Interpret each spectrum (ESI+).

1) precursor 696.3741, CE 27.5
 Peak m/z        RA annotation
 105.0704      0.09   C8H9+
 107.0495      1.00  C7H7O+
 133.1010      0.10 C10H13+
 134.0965      0.85 C9H12N+
 143.0858      0.09 C11H11+
 149.0600      0.16 C9H9O2+
 183.1167      0.09 C14H15+
 194.1177      0.90 C11H16NO2+
 263.1794      0.13 C20H23+
 281.1895      0.15 C20H25O+
 516.3090      0.20 C30H44O7+•
 594.3430      0.28 C35H48NO7+
 636.3528      0.46 C37H50NO8+ loss of C2H4O2
 696.3759      0.30 C39H54NO10+ precursor
Result: [M+H]+ of C39H53NO10; a weak lead is 2'-desacetoxy-austrospicatine, C=C1C(OC(=O)CC(c2ccccc2)N(C)C)CC(OC(C)=O)C2(C)C1CC1CC(OC(C)=O)C(C)=C(C(OC(C)=O)C2OC(C)=O)C1(C)C or something close to it. Class: Prenol lipids.
Possible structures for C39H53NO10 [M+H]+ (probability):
- 2'-desacetoxy-austrospicatine, C=C1C(OC(=O)CC(c2ccccc2)N(C)C)CC(OC(C)=O)C2(C)C1CC1CC(OC(C)=O)C(C)=C(C(OC(C)=O)C2OC(C)=O)C1(C)C (0.29)
- C=C1C(OC(=O)CC(c2ccccc2)N(C)C)CCC2(C)C(OC(C)=O)C(OC(C)=O)C3=C(C)C(OC(C)=O)CC(C(OC(C)=O)C12)C3(C)C (0.18)
- other (0.53)

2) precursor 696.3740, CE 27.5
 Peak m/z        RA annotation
  79.0547      0.11   C6H7+
  88.0763      0.11 C4H10NO+
 105.0701      0.11   C8H9+
 107.0495      1.00  C7H7O+
 119.0858      0.12  C9H11+
 134.0965      0.96 C9H12N+
 149.0598      0.18 C9H9O2+
 194.1176      0.84 C11H16NO2+
 263.1784      0.12
 281.1908      0.11 C20H25O+
 516.3102      0.16 C33H42NO4+
 594.3409      0.25 C32H50O10+•
 636.3527      0.45 C37H50NO8+ loss of C2H4O2
 696.3752      0.27 C39H54NO10+ precursor
Result: [M+H]+ of C39H53NO10; a weak lead is 2'-desacetoxy-austrospicatine, C=C1C(OC(=O)CC(c2ccccc2)N(C)C)CC(OC(C)=O)C2(C)C1CC1CC(OC(C)=O)C(C)=C(C(OC(C)=O)C2OC(C)=O)C1(C)C or something close to it. Class: Prenol lipids.
Possible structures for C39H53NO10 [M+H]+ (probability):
- 2'-desacetoxy-austrospicatine, C=C1C(OC(=O)CC(c2ccccc2)N(C)C)CC(OC(C)=O)C2(C)C1CC1CC(OC(C)=O)C(C)=C(C(OC(C)=O)C2OC(C)=O)C1(C)C (0.29)
- C=C1C(OC(=O)CC(c2ccccc2)N(C)C)CCC2(C)C(OC(C)=O)C(OC(C)=O)C3=C(C)C(OC(C)=O)CC(C(OC(C)=O)C12)C3(C)C (0.18)
- other (0.53)

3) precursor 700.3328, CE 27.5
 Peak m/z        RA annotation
 131.0491      0.44  C9H7O+
 181.1010      0.38 C14H13+
 183.1165      0.45 C14H15+
 195.1167      0.44 C15H15+
 197.1324      0.43 C15H17+
 207.1169      0.47 C16H15+
 209.1332      0.48 C16H17+
 225.1272      0.48 C16H17O+
 237.1273      0.54 C17H17O+
 255.1381      0.50 C17H19O2+
 295.1693      1.00 C20H23O2+
 297.1495      0.48 C19H21O3+
 313.1790      0.47
 355.1901      0.94 C22H27O4+
Result: Ion C37H50NO12+, likely [M+NH4]+ of C37H46O12; structure open.

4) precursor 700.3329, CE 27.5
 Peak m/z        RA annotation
  67.0552      0.07   C5H7+
 103.0547      0.08   C8H7+
 107.0860      0.06  C8H11+
 119.0857      0.08  C9H11+
 131.0490      1.00  C9H7O+
 133.1011      0.23 C10H13+
 149.0961      0.07 C10H13O+
 183.1173      0.06 C14H15+
 277.1568      0.06
 295.1669      0.19
 313.1803      0.28 C20H25O3+
 460.3683      0.07
 461.2339      0.17 C29H33O5+
 503.2420      0.08 C31H35O6+
Result: Ion C37H50NO12+, likely [M+NH4]+ of C37H46O12; structure open.

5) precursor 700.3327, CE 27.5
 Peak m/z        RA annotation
 103.0547      0.20   C8H7+
 105.0703      0.09   C8H9+
 131.0492      1.00  C9H7O+
 209.1329      0.10 C16H17+
 211.1117      0.10 C15H15O+
 237.1274      0.58 C17H17O+
 267.1749      0.09 C19H23O+
 277.1575      0.14
 279.1379      0.11 C19H19O2+
 295.1689      0.20 C20H23O2+
 297.1477      0.16
 373.2009      0.15 C22H29O5+
 415.2112      0.20 C24H31O6+
 457.2228      0.17 C26H33O7+
Result: Ion C37H50NO12+, likely [M+NH4]+ of C37H46O12; structure open.

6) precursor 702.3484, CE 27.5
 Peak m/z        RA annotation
  91.0546      0.08   C7H7+
 103.0546      0.19   C8H7+
 105.0703      0.12   C8H9+
 106.0656      0.27  C7H8N+
 107.0494      0.09  C7H7O+
 107.0860      0.08  C8H11+
 119.0857      0.09  C9H11+
 131.0492      1.00  C9H7O+
 157.1016      0.09 C12H13+
 279.1740      0.09 C20H23O+
 297.1842      0.13 C20H25O2+
 522.2856      0.09 C31H40NO6+
 582.3077      0.18 C33H44NO8+
 642.3268      0.30 C35H48NO10+ loss of C2H4O2
Result: Ion C37H52NO12+, likely [M+H]+ of C37H51NO12; structure open.

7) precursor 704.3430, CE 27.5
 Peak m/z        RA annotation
 107.0495      0.84  C7H7O+
 131.0494      0.14  C9H7O+
 149.0597      0.34 C9H9O2+
 166.0864      0.27 C9H12NO2+
 179.0855      0.26 C14H11+
 191.0856      0.13 C15H11+
 193.1013      0.18 C15H13+
 206.1090      0.52 C16H14+•
 211.1479      0.13 C16H19+
 221.1324      1.00 C17H17+
 239.1429      0.27 C17H19O+
 446.2322      0.26 C28H32NO4+
 506.2535      0.34 C30H36NO6+
 628.2920      0.13 C37H42NO8+ loss of C3H8O2
Result: Ion C40H50NO10+, likely [M+H]+ of C40H49NO10; structure open. Class: Prenol lipids.

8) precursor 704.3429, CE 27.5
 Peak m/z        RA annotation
 107.0496      0.79  C7H7O+
 131.0492      0.13  C9H7O+
 149.0598      0.28 C9H9O2+
 166.0864      0.26 C9H12NO2+
 179.0858      0.18 C14H11+
 191.0858      0.11 C15H11+
 193.1011      0.19 C15H13+
 206.1090      0.52 C16H14+•
 211.1477      0.11 C16H19+
 221.1324      1.00 C17H17+
 239.1431      0.29 C17H19O+
 281.1534      0.12 C19H21O2+
 446.2328      0.24 C28H32NO4+
 506.2540      0.29 C30H36NO6+
Result: Ion C40H50NO10+, likely [M+H]+ of C40H49NO10; structure open. Class: Prenol lipids.

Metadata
Organism listed for the study: Taxus wallichiana var. chinensis
Acquired on: Q Exactive
Data set: Reference metabolome of Taxus wallichiana var. chinensis, several tissues, redundant spectra removed
